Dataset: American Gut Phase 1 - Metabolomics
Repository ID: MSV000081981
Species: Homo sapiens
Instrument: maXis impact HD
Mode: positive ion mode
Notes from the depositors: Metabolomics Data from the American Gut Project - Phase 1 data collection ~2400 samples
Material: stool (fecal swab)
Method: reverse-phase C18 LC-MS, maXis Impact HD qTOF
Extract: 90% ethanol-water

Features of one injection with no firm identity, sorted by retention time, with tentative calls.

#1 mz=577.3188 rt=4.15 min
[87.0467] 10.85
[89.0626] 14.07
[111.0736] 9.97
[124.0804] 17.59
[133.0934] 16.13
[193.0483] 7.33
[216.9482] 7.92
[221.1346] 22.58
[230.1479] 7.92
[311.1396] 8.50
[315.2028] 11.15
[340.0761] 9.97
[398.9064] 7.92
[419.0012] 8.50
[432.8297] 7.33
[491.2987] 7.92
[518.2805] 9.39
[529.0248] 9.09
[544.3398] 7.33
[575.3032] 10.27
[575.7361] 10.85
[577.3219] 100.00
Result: Tentative composition C28H49O12+. This scan alone may not settle the call.

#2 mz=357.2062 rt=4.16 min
[92.0085] 14.67
[115.0540] 11.94 = C9H7+
[119.0837] 12.96
[121.0648] 49.49 = C8H9O+
[135.0823] 34.47
[147.0799] 45.39 = C10H11O+
[171.0795] 14.33 = C12H11O+ (C10H18O3 lost)
[173.0936] 20.48
[175.1110] 16.04 = C12H15O+ (C10H14O3 lost)
[184.0882] 10.58 = C13H12O+•
[199.1108] 19.46 = C14H15O+ (C8H14O3 lost)
[225.1278] 35.84 = C16H17O+ (C6H12O3 lost)
[237.1262] 13.31 = C17H17O+ (C5H12O3 lost)
[265.1621] 13.31
[266.0661] 10.58
[293.1911] 28.66 = C21H25O+ (CH2O2 + H2O lost)
[311.1964] 18.09
[319.2154] 15.70
[339.1951] 100.00 = C22H27O3+ (H2O lost)
[341.2149] 10.92
[355.1812] 15.01
[355.2212] 15.36
Result: [M+H]+ of C22H28O4; best candidate, uncertain: vamorolone, CC1CC2C3CCC4=CC(=O)C=CC4(C)C3=CCC2(C)C1(O)C(=O)CO. Class: Steroids and steroid derivatives.
Chance of each structure for C22H28O4 [M+H]+: vamorolone, CC1CC2C3CCC4=CC(=O)C=CC4(C)C3=CCC2(C)C1(O)C(=O)CO 0.57; CC1CC2C3CCC4=CC(=O)C=CC4(C)C3=CCC2(C)C12OC2(O)CO 0.04; CC(=O)C1(O)CCC2C3CC(C)C4=CC(=O)C=CC4(C)C34OC4CC21C 0.03; other 0.36

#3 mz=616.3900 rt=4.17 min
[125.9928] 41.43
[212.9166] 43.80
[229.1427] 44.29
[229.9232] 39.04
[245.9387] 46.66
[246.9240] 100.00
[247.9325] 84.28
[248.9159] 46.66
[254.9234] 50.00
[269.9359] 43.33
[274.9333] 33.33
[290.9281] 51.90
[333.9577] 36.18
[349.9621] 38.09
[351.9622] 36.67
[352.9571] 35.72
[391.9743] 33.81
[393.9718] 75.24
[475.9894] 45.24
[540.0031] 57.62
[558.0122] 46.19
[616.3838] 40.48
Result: Tentative composition C28H58NO13+. This scan alone may not settle the call. Much of the strong signal is not assigned to this ion.

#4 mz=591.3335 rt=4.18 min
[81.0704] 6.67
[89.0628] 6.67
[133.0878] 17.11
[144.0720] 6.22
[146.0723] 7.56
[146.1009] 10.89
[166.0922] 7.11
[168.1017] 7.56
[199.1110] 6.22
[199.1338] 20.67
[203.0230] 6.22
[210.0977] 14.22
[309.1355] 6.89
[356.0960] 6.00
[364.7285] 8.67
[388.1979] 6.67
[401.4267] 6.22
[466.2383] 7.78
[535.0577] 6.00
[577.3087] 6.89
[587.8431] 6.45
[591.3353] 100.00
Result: Tentative composition C27H52NaO12+. This ion alone may not settle the call.

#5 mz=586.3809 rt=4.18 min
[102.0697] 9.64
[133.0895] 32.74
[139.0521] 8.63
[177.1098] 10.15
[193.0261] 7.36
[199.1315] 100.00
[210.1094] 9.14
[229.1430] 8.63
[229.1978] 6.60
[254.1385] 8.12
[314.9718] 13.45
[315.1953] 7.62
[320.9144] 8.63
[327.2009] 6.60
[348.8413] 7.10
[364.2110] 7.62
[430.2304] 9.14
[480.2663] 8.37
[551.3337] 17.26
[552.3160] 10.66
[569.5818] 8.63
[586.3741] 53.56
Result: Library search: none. No confident formula.

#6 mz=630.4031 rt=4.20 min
[89.0599] 9.42 = C4H9O2+
[107.9634] 7.13
[113.0612] 6.67
[117.0975] 8.28
[124.0818] 8.97
[133.0891] 5.98
[143.0293] 8.51
[177.1073] 5.98
[182.0988] 6.90
[188.1511] 6.21
[199.1325] 100.00 = C11H19O3+
[200.0698] 5.75 = C12H10NO2+
[200.1331] 13.33
[363.1608] 6.90
[426.7045] 8.51
[431.1771] 5.52 = C16H31O13+ (C13H29N lost)
[513.3181] 5.75
[545.9976] 9.20
[547.3046] 5.98
[627.8513] 6.90
[628.3488] 5.98
[630.4070] 22.30 = C29H60NO13+ (precursor)
Result: C29H60NO13+; most likely C29H56O13 as [M+NH4]+. No structure assigned. This scan alone may not settle the call.

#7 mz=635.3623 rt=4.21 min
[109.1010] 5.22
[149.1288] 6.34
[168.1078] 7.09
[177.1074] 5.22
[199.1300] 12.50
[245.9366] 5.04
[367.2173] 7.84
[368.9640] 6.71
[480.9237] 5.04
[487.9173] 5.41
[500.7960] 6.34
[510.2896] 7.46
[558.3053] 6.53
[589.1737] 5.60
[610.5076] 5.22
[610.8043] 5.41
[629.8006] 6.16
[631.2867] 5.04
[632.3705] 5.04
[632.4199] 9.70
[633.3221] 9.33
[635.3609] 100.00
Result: Tentative composition C29H56NaO13+. This ion alone may not settle the call.

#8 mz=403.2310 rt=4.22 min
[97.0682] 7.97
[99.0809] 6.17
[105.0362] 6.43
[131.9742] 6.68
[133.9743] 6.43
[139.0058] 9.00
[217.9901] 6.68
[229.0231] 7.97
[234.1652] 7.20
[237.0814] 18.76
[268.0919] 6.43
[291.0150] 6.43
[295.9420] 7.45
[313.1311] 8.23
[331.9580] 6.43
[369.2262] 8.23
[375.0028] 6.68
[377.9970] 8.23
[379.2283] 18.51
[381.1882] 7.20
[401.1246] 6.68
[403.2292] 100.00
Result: Tentative composition C24H35O3S+.

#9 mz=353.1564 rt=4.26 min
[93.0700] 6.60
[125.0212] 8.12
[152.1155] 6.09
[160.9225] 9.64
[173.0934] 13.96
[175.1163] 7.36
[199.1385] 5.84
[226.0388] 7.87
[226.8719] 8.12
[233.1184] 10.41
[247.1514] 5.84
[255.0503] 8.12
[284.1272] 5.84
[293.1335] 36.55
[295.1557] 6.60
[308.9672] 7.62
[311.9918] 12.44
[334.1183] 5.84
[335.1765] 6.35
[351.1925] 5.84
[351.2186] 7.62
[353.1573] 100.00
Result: Tentative composition C16H26NaO7+. This scan alone may not settle the call.

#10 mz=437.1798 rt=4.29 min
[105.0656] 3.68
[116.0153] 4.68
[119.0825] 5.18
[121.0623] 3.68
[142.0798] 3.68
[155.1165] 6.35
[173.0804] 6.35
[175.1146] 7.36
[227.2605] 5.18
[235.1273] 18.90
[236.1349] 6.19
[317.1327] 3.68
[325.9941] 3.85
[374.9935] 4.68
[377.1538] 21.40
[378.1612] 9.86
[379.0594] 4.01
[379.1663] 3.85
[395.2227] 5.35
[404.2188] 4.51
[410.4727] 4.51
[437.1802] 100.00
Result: Tentative composition C20H30NaO9+. This scan alone may not settle the call.

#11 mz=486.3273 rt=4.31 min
[89.0602] 9.81 = C4H9O2+
[91.0675] 3.81
[102.0928] 3.66
[134.0896] 5.42
[143.1064] 100.00 = C8H15O2+
[144.1156] 7.32
[167.9511] 3.95
[177.1181] 4.54
[185.0529] 3.81
[192.0181] 3.95
[297.1689] 4.68
[313.1298] 4.10
[411.2830] 5.56
[412.3262] 4.39
[413.3040] 5.42
[433.1860] 7.17
[436.9398] 3.95
[469.3014] 13.32 = C22H45O10+ (NH3 lost)
[470.3008] 5.56
[483.7360] 4.54
[484.2714] 4.39
[486.3269] 13.02 = C22H48NO10+ (precursor)
Result: Tentative composition C22H48NO10+. This ion alone may not settle the call.

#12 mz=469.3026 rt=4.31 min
[89.0611] 6.98
[95.0857] 6.68 = C7H11+
[99.0799] 8.14 = C6H11O+
[115.0575] 6.98
[132.9706] 10.17
[139.1109] 8.72 = C9H15O+
[143.0780] 8.72
[143.1066] 100.00 = C8H15O2+
[154.1295] 8.43
[175.1497] 4.94
[183.1373] 18.60 = C11H19O2+
[215.0612] 6.40
[255.1276] 5.23
[282.1689] 5.52
[319.2391] 5.81
[343.1498] 5.52
[387.1231] 6.10
[407.1629] 5.23
[411.2489] 7.85
[431.1034] 5.52
[467.1821] 9.88
[467.2353] 6.40
Result: Composition C22H45O10+; not identified further. This scan alone may not settle the call.

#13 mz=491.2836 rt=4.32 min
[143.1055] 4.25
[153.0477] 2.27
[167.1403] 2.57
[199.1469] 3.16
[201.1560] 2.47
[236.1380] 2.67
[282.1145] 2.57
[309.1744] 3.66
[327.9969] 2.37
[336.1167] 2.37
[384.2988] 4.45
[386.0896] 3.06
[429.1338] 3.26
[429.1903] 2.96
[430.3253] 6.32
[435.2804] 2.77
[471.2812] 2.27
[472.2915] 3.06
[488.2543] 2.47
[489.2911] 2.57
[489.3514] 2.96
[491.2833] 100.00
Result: Tentative composition C22H44NaO10+. This ion alone may not settle the call.

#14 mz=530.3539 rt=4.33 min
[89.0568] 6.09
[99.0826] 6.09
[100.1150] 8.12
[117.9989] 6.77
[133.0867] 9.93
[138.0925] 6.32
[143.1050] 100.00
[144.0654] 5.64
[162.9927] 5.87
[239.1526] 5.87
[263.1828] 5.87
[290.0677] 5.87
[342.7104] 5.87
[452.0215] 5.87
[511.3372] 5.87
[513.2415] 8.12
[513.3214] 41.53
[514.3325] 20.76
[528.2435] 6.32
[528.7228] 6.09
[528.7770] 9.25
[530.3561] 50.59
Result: Composition C24H52NO11+; not identified further. This scan alone may not settle the call.

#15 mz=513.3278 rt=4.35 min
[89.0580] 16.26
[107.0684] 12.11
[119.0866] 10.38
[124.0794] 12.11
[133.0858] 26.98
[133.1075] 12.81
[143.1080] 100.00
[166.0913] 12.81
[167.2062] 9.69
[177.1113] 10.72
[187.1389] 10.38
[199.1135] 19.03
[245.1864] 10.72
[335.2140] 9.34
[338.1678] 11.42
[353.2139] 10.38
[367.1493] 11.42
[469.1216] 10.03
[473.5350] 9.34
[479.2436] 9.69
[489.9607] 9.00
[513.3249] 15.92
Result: Tentative composition C24H49O11+. This scan alone may not settle the call.

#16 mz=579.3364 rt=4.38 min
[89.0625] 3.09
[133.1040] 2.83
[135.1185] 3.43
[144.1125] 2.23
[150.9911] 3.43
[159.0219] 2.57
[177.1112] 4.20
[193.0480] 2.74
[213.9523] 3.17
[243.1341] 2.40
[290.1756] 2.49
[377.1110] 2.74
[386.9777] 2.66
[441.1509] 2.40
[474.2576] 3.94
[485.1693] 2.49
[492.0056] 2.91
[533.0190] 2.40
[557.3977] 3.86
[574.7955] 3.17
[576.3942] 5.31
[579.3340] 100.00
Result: Composition C26H52NaO12+; not identified further. This ion alone may not settle the call.

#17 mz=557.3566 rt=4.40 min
[89.0631] 19.81
[99.0794] 13.10 = C6H11O+
[99.9890] 11.82
[133.0834] 7.03
[139.0077] 8.95
[143.1060] 100.00 = C8H15O2+
[144.1050] 6.39
[183.1025] 7.99
[187.1322] 6.71 = C10H19O3+
[231.1606] 8.95
[258.9385] 7.99
[281.0464] 7.67
[306.8456] 9.91
[337.1534] 7.35
[350.8655] 9.27
[356.1337] 6.39
[474.1274] 12.14
[503.2857] 7.67
[520.9816] 7.67
[536.0022] 7.03
[555.3123] 8.62
[557.3574] 7.67 = C26H53O12+ (precursor)
Result: Composition C26H53O12+; not identified further. This scan alone may not settle the call.

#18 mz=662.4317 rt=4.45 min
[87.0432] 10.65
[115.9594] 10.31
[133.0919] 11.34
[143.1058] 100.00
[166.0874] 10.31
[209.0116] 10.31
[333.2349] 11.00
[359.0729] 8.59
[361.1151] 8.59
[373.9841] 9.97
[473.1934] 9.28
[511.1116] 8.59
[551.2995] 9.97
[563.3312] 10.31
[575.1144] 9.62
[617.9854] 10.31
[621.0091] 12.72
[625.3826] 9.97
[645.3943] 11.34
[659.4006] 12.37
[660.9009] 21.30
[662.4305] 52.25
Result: Composition C30H64NO14+; not identified further. This scan alone may not settle the call.

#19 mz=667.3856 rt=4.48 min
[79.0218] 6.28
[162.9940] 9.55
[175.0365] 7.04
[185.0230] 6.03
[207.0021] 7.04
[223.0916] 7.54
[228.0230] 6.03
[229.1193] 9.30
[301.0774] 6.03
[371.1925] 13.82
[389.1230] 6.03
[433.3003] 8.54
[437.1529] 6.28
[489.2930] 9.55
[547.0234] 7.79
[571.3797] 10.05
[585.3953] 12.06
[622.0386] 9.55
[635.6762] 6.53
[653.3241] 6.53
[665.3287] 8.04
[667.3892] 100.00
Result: Tentative composition C30H60NaO14+. This ion alone may not settle the call.

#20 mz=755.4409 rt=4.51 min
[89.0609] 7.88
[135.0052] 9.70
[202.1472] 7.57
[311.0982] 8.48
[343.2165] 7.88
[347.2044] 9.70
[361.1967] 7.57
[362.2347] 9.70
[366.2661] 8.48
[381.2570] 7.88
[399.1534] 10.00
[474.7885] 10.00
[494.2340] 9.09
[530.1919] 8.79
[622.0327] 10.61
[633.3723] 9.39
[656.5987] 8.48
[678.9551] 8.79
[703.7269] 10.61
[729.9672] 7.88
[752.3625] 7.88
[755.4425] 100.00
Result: Tentative composition C34H68NaO16+. This ion alone may not settle the call.

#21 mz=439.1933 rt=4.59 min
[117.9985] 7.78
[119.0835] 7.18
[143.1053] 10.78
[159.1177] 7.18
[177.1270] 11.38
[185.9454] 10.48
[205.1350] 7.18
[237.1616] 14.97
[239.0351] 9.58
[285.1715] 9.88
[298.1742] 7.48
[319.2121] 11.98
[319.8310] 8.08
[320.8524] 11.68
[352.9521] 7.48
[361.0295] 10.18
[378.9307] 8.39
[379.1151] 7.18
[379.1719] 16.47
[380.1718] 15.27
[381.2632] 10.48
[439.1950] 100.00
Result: Tentative composition C20H32NaO9+. This scan alone may not settle the call.

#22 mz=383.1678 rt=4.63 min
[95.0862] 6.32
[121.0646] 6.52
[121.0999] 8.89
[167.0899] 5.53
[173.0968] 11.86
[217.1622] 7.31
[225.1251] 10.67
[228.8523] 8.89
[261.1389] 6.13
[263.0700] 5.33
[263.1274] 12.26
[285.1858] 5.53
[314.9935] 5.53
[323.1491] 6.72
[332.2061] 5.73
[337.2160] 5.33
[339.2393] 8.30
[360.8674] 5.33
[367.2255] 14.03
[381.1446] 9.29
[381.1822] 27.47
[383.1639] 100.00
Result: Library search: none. No confident formula. Fragments with one fitting formula: 95.0862 C7H11+.
